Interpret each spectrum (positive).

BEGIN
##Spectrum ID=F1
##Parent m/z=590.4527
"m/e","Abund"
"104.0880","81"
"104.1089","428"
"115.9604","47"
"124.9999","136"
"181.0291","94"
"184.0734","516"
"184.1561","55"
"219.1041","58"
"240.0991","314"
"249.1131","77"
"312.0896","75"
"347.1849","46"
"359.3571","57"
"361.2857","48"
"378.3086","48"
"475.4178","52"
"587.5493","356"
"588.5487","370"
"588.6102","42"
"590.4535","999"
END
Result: Probably LPC O-24:2, C32H64NO6P, as [M+H]+. Retention time: 562 s.

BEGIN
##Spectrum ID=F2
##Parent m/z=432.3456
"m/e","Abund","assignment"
"85.0275","58",""
"95.0556","69",""
"121.0840","66",""
"121.1017","91","C9H13+"
"133.0951","96",""
"138.0571","282",""
"146.0989","64",""
"149.0939","52",""
"166.0502","999","C8H8NO3+"
"167.0487","137","C12H7O+"
"175.1552","55",""
"184.0790","68",""
"191.1112","65",""
"196.0659","73",""
"228.9523","48",""
"252.0910","69",""
"306.1434","47",""
"312.2328","73",""
"329.3347","67",""
"367.2859","56",""
"405.3438","53",""
END
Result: Ion formula probably C27H46NO3+. A better scan would help confirm this. (p = 0.76). Retention time: 565 s.

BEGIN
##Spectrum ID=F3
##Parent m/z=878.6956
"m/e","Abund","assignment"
"184.0734","999",""
"185.0745","89",""
"250.2553","24",""
"262.2514","61",""
"273.2589","27",""
"354.1332","21",""
"504.4728","29",""
"516.4802","48","C34H62NO2+"
"517.5035","21",""
"534.4831","58",""
"696.5668","21",""
"809.5950","23",""
"819.6225","46","C49H88O7P+ (C3H9N lost)"
"820.6243","37",""
"821.6274","22",""
"858.5767","31",""
"864.8475","22",""
"875.6835","34",""
"876.6790","46",""
"878.6900","127",""
END
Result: Probably PC O-44:5, C52H96NO7P, as [M+H]+. (p = 0.77). Retention time: 566 s.

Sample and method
Species: Homo sapiens
Instrument: maXis
Study design: Longitudinal sputum samples from six adults with cystic fibrosis were collected over about a year through stable periods, exacerbations and antibiotic treatment. The study examines how the microbiome and metabolome change over time and across disease states.
Extract: ethyl acetate and methanol
Method: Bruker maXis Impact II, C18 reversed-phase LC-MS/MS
Material: sputum
Clinical group: cystic fibrosis
Title: Longitudinal CF Sputum Samples
